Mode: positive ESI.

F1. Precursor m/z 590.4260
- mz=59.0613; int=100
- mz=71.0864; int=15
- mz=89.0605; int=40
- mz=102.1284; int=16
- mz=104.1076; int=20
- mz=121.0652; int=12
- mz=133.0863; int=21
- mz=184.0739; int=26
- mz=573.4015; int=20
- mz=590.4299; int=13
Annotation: Composition C31H60NO9+; not identified further. Estimated probability 0.90. Retention 3.5 min.
Assigned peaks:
590.4299 = precursor
573.4015 = C31H57O9+ loss of NH3
121.0652 = C8H9O+
71.0864 = C5H11+

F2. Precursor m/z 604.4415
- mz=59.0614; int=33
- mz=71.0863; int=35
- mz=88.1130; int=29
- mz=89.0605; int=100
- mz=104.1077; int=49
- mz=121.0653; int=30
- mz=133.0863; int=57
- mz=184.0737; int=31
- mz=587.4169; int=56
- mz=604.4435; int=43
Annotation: Neutral losses: NH3 to 587.4169. Fragments with one fitting formula: 104.1077 C5H14NO+, 89.0605 C4H9O2+, 88.1130 C5H14N+, 71.0863 C5H11+, 59.0614 C2H7N2+. Commonly read as 104.1077 (choline), 89.0605 (polyethylene glycol unit), though other structures fit. Retention 3.5 min.

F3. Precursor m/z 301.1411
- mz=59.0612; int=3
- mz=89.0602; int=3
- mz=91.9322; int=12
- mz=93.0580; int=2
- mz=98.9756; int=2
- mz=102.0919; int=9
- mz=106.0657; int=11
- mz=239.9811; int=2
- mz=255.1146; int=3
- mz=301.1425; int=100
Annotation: Fragments with one fitting formula: 106.0657 C7H8N+, 89.0602 C4H9O2+, 59.0612 C2H7N2+. Commonly read as 89.0602 (polyethylene glycol unit), though other structures fit. Retention 3.5 min.

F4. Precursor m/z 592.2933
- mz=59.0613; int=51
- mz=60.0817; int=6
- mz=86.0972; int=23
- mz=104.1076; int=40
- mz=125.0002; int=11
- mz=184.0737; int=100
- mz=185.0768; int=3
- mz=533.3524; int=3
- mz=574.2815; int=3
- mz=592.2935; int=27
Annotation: Fragments with one fitting formula: 104.1076 C5H14NO+, 86.0972 C5H12N+, 60.0817 C3H10N+, 59.0613 C2H7N2+. Commonly read as 104.1076 (choline), though other structures fit. Retention 3.5 min.

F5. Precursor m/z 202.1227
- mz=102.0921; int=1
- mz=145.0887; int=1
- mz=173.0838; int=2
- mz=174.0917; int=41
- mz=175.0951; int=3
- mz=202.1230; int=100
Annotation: Tentatively 6-ethoxy-2,4-dimethylquinoline, CCOc1ccc2nc(C)cc(C)c2c1 (C13H15NO, [M+H]+). Class: Quinolines and derivatives. Estimated probability 0.67. Retention 3.6 min.
Possible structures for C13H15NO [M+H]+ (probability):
67% 6-ethoxy-2,4-dimethylquinoline, CCOc1ccc2nc(C)cc(C)c2c1
33% not listed
Assigned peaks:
202.1230 = precursor
174.0917 = C11H12NO+ loss of C2H4

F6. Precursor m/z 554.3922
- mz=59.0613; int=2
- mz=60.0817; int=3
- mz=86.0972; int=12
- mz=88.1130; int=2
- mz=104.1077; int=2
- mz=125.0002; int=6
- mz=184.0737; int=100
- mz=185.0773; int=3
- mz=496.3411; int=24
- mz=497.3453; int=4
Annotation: Likely formula C26H53N2O7P ([M+NH4]+, ion C26H57N3O7P+). Estimated probability 0.71. Retention 3.6 min.
Assigned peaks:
496.3411 = C24H51NO7P+ loss of C2H6N2
125.0002 = C2H6O4P+
86.0972 = C5H12N+

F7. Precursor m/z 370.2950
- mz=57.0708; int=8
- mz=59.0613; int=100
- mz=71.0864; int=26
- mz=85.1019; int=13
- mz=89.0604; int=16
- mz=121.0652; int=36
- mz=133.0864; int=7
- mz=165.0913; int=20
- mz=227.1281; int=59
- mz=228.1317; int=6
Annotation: Likely formula C21H36O4 ([M+NH4]+, ion C21H40NO4+). Estimated probability 0.98. Retention 3.6 min.
Possible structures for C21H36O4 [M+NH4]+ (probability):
23% CCCCCCC(C)(C)c1ccc(OCCOCCOCCO)cc1
4% CCCCCC(C)(CC)c1ccc(OCCOCCOCCO)cc1
73% not listed
Assigned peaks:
227.1281 = C12H19O4+
165.0913 = C10H13O2+
121.0652 = C8H9O+
85.1019 = C6H13+
71.0864 = C5H11+
57.0708 = C4H9+

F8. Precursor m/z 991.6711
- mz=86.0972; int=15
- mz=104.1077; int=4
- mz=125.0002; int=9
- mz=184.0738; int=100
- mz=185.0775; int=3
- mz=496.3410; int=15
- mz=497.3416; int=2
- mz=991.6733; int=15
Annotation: Best ion formula, uncertain: C48H101N2O14P2+. Estimated probability 0.73. Retention 3.6 min.
Assigned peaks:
991.6733 = precursor
496.3410 = C24H51NO7P+
125.0002 = C2H6O4P+
86.0972 = C5H12N+

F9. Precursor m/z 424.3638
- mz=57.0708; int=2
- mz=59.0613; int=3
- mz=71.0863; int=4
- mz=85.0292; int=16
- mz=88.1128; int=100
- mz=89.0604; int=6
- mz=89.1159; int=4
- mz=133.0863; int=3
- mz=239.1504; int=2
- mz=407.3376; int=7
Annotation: Best ion formula, uncertain: C22H50NO6+. Class: Organooxygen compounds. Estimated probability 0.86. Retention 3.7 min.
Assigned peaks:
407.3376 = C22H47O6+ loss of NH3
85.0292 = C4H5O2+

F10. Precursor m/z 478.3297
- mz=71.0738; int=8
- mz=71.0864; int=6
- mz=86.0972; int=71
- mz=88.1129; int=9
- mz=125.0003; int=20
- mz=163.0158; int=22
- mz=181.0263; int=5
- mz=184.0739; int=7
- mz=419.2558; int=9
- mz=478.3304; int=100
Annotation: Likely the lipid LPC 16:0 (C24H50NO7P, [M+H-H2O]+). Estimated probability 0.89. Retention 3.7 min.
Assigned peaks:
478.3304 = precursor
419.2558 = C21H40O6P+ loss of C3H9N
181.0263 = C5H10O5P+
163.0158 = C5H8O4P+
125.0003 = C2H6O4P+
88.1129 = C5H14N+
86.0972 = C5H12N+
71.0864 = C5H11+

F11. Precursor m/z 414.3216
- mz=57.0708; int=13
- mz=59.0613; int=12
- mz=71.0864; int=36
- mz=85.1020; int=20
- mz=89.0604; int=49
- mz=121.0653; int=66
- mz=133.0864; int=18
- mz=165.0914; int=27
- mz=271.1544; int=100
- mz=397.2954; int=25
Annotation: Likely formula C23H40O5 ([M+NH4]+, ion C23H44NO5+). Estimated probability 0.97. Retention 3.7 min.
Possible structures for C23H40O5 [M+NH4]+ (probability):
30% CCCCCCC(C)(C)c1ccc(OCCOCCOCCOCCO)cc1
70% not listed
Assigned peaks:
397.2954 = C23H41O5+ loss of NH3
271.1544 = C14H23O5+
165.0914 = C10H13O2+
121.0653 = C8H9O+
85.1020 = C6H13+
71.0864 = C5H11+
57.0708 = C4H9+

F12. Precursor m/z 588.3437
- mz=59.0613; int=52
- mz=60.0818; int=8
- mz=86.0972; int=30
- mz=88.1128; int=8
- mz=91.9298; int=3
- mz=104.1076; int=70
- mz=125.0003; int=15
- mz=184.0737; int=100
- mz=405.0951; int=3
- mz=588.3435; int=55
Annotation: Fragments with one fitting formula: 104.1076 C5H14NO+, 88.1128 C5H14N+, 86.0972 C5H12N+, 60.0818 C3H10N+, 59.0613 C2H7N2+. Commonly read as 104.1076 (choline), though other structures fit. Retention 3.7 min.

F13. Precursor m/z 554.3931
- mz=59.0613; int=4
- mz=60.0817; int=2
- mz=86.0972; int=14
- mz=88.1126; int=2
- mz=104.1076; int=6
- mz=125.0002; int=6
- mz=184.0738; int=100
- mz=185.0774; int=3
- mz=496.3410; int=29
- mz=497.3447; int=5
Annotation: Likely formula C26H53N2O7P ([M+NH4]+, ion C26H57N3O7P+). Estimated probability 0.71. Retention 3.7 min.
Assigned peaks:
496.3410 = C24H51NO7P+ loss of C2H6N2
125.0002 = C2H6O4P+
104.1076 = C5H14NO+
86.0972 = C5H12N+

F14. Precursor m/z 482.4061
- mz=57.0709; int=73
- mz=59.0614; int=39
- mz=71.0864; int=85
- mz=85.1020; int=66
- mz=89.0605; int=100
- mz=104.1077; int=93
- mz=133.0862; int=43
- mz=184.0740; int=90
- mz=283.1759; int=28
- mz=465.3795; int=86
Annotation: Neutral losses: NH3 to 465.3795. Fragments with one fitting formula: 104.1077 C5H14NO+, 89.0605 C4H9O2+, 85.1020 C6H13+, 71.0864 C5H11+, 59.0614 C2H7N2+, 57.0709 C4H9+. Commonly read as 104.1077 (choline), 89.0605 (polyethylene glycol unit), though other structures fit. Retention 3.8 min.

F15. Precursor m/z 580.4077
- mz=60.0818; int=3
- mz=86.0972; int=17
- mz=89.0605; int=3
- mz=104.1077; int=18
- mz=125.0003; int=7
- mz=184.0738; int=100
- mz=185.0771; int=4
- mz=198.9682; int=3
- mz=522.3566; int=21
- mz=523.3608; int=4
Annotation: Best ion formula, uncertain: C28H59N3O7P+. Estimated probability 0.74. Retention 3.8 min.
Assigned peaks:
522.3566 = C26H53NO7P+ loss of C2H6N2
125.0003 = C2H6O4P+
104.1077 = C5H14NO+
86.0972 = C5H12N+

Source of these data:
Species: Homo sapiens
MS platform: Q-Exactive
Study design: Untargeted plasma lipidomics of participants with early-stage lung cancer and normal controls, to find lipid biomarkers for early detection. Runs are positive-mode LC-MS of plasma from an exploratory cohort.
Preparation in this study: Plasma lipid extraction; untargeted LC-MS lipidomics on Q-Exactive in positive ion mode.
Method: positive mode LC-MS, Q-Exactive
Clinical group: normal control
Material: plasma
Title: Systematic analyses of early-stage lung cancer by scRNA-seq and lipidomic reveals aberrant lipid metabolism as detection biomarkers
